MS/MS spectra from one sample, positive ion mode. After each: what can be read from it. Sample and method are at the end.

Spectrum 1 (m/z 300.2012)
45.0345	907	C2H5O+
73.0651	99	C4H9O+
89.0595	999	C4H9O2+ from *CCOCCO
115.0556	125
133.0840	299
139.0747	78	C8H11O2+ (C4H19NO5 lost)
177.1131	70
210.1841	139
238.1032	85
238.1785	86
Likely Hexaethylene glycol, OCCOCCOCCOCCOCCOCCO (C12H26O7, [M+NH4]+).
Structure candidates for C12H26O7 [M+NH4]+, most likely first: Hexaethylene glycol, OCCOCCOCCOCCOCCOCCO, p=88%; other, p=12%

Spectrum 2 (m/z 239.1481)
45.0340	999	C2H5O+ (C8H18O5 lost)
84.0429	54
89.0595	425	C4H9O2+ (C6H14O4 lost)
133.0852	163	C6H13O3+ (C4H10O3 lost)
137.0986	40
[M+H]+ of C10H22O6; best candidate, uncertain: pentaethylene glycol, OCCOCCOCCOCCOCCO. Class: Organooxygen compounds.
Structure candidates for C10H22O6 [M+H]+, most likely first: pentaethylene glycol, OCCOCCOCCOCCOCCO, p=66%; other, p=34%

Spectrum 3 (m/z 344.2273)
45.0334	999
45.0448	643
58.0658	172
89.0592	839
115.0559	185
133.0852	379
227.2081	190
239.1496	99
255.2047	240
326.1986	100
Fragments with one fitting formula: 89.0592 C4H9O2+, 58.0658 C3H8N+, 45.0334 C2H5O+. No confident formula. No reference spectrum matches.

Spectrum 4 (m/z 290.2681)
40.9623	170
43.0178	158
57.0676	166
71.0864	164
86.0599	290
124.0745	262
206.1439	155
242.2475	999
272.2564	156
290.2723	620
Precursor loses H2O to 272.2564. Ranked ion formulas (unconfirmed): C16H36NO3+, score 0.82. If right, neutral C16H35NO3, [M+H]+. If C16H36NO3+: fragment formulas: 272.2564 C16H34NO2+, 242.2475 C15H32NO+, 86.0599 C4H8NO+, 71.0864 C5H11+, 43.0178 C2H3O+. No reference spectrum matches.

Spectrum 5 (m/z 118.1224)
44.0502	939	C2H6N+ (C4H10O lost)
45.0338	309	C2H5O+ (C4H11N lost)
46.0653	131	C2H8N+ (C4H8O lost)
58.0655	808	C3H8N+ (C3H8O lost)
59.0733	999
72.0809	508	C4H10N+ (C2H6O lost)
74.0968	286	C4H12N+ (C2H4O lost)
86.0975	51
100.1113	363	C6H14N+ (H2O lost)
118.1209	207
Likely N,N-Diethylethanolamine, CCN(CC)CCO (C6H15NO, [M+H]+). Class: Organonitrogen compounds.
Structure candidates for C6H15NO [M+H]+, most likely first: N,N-Diethylethanolamine, CCN(CC)CCO, p=80%; other, p=20%

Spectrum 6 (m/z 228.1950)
55.0540	486	C4H7+ (C9H19NO2 lost)
67.0543	410	C5H7+ (C8H19NO2 lost)
69.0701	887	C5H9+ (C8H17NO2 lost)
72.0449	135	C3H6NO+ (C10H20O lost)
81.0703	121	C6H9+ (C7H17NO2 lost)
83.0848	131	C6H11+ (C7H15NO2 lost)
93.0723	365
95.0836	999
97.0993	242
107.0535	364
Ion formula probably C13H26NO2+. The call may need more than this one scan.

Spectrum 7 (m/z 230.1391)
42.0345	71	C2H4N+ (C10H12N4 lost)
58.0646	59	C3H8N+ (C9H8N4 lost)
62.0596	110
82.0646	165	C5H8N+ (C7H8N4 lost)
107.0581	135
124.0860	508	C6H10N3+ (C6H6N2 lost)
148.0876	305	C8H10N3+ (C4H6N2 lost)
149.0813	167	C7H9N4+ (C5H7N lost)
189.1156	86
230.1386	999	precursor
Ion formula probably C12H16N5+.

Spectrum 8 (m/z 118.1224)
44.0500	494	C2H6N+ (C4H10O lost)
45.0341	439	C2H5O+ (C4H11N lost)
46.0650	71	C2H8N+ (C4H8O lost)
58.0653	678	C3H8N+ (C3H8O lost)
59.0732	999
72.0809	551	C4H10N+ (C2H6O lost)
74.0965	132	C4H12N+ (C2H4O lost)
100.1121	355	C6H14N+ (H2O lost)
103.0623	35
118.1229	206	precursor
Likely N,N-Diethylethanolamine, CCN(CC)CCO (C6H15NO, [M+H]+). Class: Organonitrogen compounds.
Structure candidates for C6H15NO [M+H]+, most likely first: N,N-Diethylethanolamine, CCN(CC)CCO, p=80%; other, p=20%

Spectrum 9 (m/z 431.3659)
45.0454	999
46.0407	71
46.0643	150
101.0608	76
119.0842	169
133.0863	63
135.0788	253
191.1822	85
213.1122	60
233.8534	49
Fragments with one fitting formula: 133.0863 C6H13O3+, 46.0643 C2H8N+. No confident formula. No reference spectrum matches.

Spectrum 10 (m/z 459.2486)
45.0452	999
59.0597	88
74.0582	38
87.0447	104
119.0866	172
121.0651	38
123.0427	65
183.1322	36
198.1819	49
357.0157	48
Fragments with one fitting formula: 87.0447 C4H7O2+, 59.0597 C2H7N2+. No confident formula. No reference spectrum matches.

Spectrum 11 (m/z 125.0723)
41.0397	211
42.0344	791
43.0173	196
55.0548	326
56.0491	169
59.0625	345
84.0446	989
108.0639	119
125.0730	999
Fragments with one fitting formula: 84.0446 C4H6NO+, 56.0491 C3H6N+, 55.0548 C4H7+, 43.0173 C2H3O+, 42.0344 C2H4N+. No confident formula. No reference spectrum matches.

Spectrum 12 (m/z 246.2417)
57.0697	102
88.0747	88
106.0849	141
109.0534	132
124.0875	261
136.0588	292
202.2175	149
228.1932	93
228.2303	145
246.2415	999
Ion formula probably C14H32NO2+.

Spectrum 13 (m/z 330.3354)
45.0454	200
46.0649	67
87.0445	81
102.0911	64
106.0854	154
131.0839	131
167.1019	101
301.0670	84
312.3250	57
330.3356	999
Ion formula probably C20H44NO2+.

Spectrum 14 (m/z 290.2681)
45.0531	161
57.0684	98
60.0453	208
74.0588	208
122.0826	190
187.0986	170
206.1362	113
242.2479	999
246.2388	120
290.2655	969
Fragments with one fitting formula: 60.0453 C2H6NO+. Ranked ion formulas (unconfirmed): C16H36NO3+, score 0.44. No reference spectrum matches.

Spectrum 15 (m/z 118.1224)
44.0500	536	C2H6N+ (C4H10O lost)
45.0342	254	C2H5O+ (C4H11N lost)
46.0644	50	C2H8N+ (C4H8O lost)
58.0653	937	C3H8N+ (C3H8O lost)
59.0734	999
72.0810	383	C4H10N+ (C2H6O lost)
74.0966	198	C4H12N+ (C2H4O lost)
100.1123	177	C6H14N+ (H2O lost)
118.1234	111	precursor
Likely N,N-Diethylethanolamine, CCN(CC)CCO (C6H15NO, [M+H]+). Class: Organonitrogen compounds.
Structure candidates for C6H15NO [M+H]+, most likely first: N,N-Diethylethanolamine, CCN(CC)CCO, p=80%; other, p=20%

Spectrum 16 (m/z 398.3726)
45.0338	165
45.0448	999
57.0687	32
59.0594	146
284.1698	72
Ranked ion formulas (unconfirmed): C23H48N3O2+, score 0.61. If right, neutral C23H47N3O2, [M+H]+. If C23H48N3O2+: main product ions: 59.0594 C2H7N2+, 45.0338 C2H5O+. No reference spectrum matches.

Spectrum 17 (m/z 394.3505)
45.0338	999	C2H5O+
89.0594	538
107.0703	235	C4H11O3+
133.0850	380
182.1124	76
195.1204	494
195.8347	39
295.1737	47
314.0509	49
353.3651	52
Ion formula probably C21H48NO5+. The call may need more than this one scan.
Structure candidates for C21H44O5 [M+NH4]+, most likely first: 2-[2-[2-(2-tridecoxyethoxy)ethoxy]ethoxy]ethanol, CCCCCCCCCCCCCOCCOCCOCCOCCO, p=10%; other, p=90%

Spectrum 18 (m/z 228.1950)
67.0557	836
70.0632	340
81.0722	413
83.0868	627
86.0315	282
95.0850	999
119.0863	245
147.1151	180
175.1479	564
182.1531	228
Ion formula probably C13H26NO2+. The call may need more than this one scan.

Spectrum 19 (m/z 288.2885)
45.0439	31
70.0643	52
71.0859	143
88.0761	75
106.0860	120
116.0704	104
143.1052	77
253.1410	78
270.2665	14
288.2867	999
Ranked ion formulas (unconfirmed): C17H38NO2+, score 0.57. If C17H38NO2+: main product ions: 106.0860 C4H12NO2+, 88.0761 C4H10NO+, 71.0859 C5H11+, 70.0643 C4H8N+. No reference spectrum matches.

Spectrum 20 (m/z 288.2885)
43.0546	171	C3H7+
45.0454	251
57.0696	120	C4H9+
70.0646	140	C4H8N+
85.1012	128	C6H13+
102.0718	130
106.0860	511	C4H12NO2+ (C13H26 lost)
113.0578	88
150.0766	96
288.2878	999	precursor
Ion formula C17H38NO2+; adduct and structure open.
Structure candidates for C17H34O2 [M+NH4]+, most likely first: Methyl hexadecanoate, CCCCCCCCCCCCCCCC(=O)OC, p=26%; FA 17:0, CCCCCCCCCCCCCCCCC(=O)O, p=4%; other, p=70%

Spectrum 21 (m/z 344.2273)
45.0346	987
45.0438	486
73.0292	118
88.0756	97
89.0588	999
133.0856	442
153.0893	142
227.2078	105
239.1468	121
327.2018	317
Ion formula probably C18H34NO3S+. The call may need more than this one scan.

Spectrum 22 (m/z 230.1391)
44.0488	95	C2H6N+ (C10H10N4 lost)
57.0335	61
57.0689	67	C4H9+ (C8H7N5 lost)
82.0652	169	C5H8N+ (C7H8N4 lost)
83.0760	55
95.0835	76
107.0589	162
124.0871	382	C6H10N3+ (C6H6N2 lost)
149.0792	64
230.1386	999	precursor
Ion formula probably C12H16N5+. The call may need more than this one scan.

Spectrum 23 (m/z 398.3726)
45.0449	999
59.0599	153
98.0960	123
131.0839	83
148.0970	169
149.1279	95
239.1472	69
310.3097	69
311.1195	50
Ranked ion formulas (unconfirmed): C23H48N3O2+, score 0.52. If right, neutral C23H47N3O2, [M+H]+. If C23H48N3O2+: main product ions: 310.3097 C20H40NO+, 149.1279 C6H17N2O2+, 98.0960 C6H12N+, 59.0599 C2H7N2+. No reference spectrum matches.

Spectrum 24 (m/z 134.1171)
42.0329	205	C2H4N+ (C4H12O2 lost)
45.0341	150	C2H5O+ (C4H11NO lost)
64.9264	65
65.0379	97	C5H5+ (CH11NO2 lost)
72.0801	78	C4H10N+ (C2H6O2 lost)
74.0621	126
77.0358	175
86.0954	999	C5H12N+ (CH4O2 lost)
Ion C6H16NO2+, likely [M+H]+ of C6H15NO2; structure open.

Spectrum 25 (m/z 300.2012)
45.0064	84
45.0345	703
83.0830	117
89.0598	999	C4H9O2+ from *CCOCCO
90.0611	92
109.1014	137	C8H13+ (C4H17NO7 lost)
115.0543	195	C9H7+ (C3H23NO7 lost)
133.0855	232	C6H13O3+ from *CCOCCOCCO
159.0807	93	C11H11O+ (CH19NO6 lost)
177.1107	185
Likely Hexaethylene glycol, OCCOCCOCCOCCOCCOCCO (C12H26O7, [M+NH4]+).
Structure candidates for C12H26O7 [M+NH4]+, most likely first: Hexaethylene glycol, OCCOCCOCCOCCOCCOCCO, p=87%; other, p=13%

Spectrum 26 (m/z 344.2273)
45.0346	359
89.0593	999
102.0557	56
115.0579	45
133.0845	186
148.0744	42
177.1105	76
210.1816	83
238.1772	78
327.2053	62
Fragments with one fitting formula: 102.0557 C4H8NO2+, 89.0593 C4H9O2+. No confident formula. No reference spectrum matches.

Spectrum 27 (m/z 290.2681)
45.0344	104	C2H5O+
57.0704	223	C4H9+
71.0485	108	C4H7O+
88.0750	213	C4H10NO+
89.0574	89
101.1140	73
122.0815	249	C4H12NO3+ (C12H24 lost)
212.0363	141
242.2463	649	C15H32NO+ (CH4O2 lost)
290.2670	999	precursor
Ion C16H36NO3+, likely [M+H]+ of C16H35NO3; structure open.

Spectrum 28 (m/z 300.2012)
45.0343	999	C2H5O+
72.0455	116
83.0859	94	C6H11+
89.0591	908	C4H9O2+ from *CCOCCO
115.0642	145
133.0846	311	C6H13O3+ from *CCOCCOCCO
205.1908	82
220.1736	97
238.1766	112
255.0819	84
Likely Hexaethylene glycol, OCCOCCOCCOCCOCCOCCO (C12H26O7, [M+NH4]+).
Structure candidates for C12H26O7 [M+NH4]+, most likely first: Hexaethylene glycol, OCCOCCOCCOCCOCCOCCO, p=88%; other, p=12%

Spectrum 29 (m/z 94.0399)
40.0193	257
67.0297	999	C3H3N2+ (HCN lost)
77.0389	73
79.0498	75
94.0408	525	precursor
Ion formula probably C4H4N3+. The call may need more than this one scan.
Structure candidates for C4H3N3 [M+H]+, most likely first: 1H-imidazole-5-carbonitrile, N#Cc1cnc[nH]1, p=6%; 2-(aminomethylidene)propanedinitrile, N#CC(C#N)=CN, p=5%; other, p=89%

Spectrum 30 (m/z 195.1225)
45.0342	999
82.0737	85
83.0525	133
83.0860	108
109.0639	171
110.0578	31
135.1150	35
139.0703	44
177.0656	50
Ranked ion formulas (unconfirmed): C8H19O5+, score 0.57. If right, neutral C8H18O5, [M+H]+. If C8H19O5+: main product ions: 109.0639 C7H9O+, 83.0860 C6H11+, 45.0342 C2H5O+. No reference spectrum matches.

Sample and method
Source: Homo sapiens
Mass spectrometer: 6545 Q-TOF LC/MS
Data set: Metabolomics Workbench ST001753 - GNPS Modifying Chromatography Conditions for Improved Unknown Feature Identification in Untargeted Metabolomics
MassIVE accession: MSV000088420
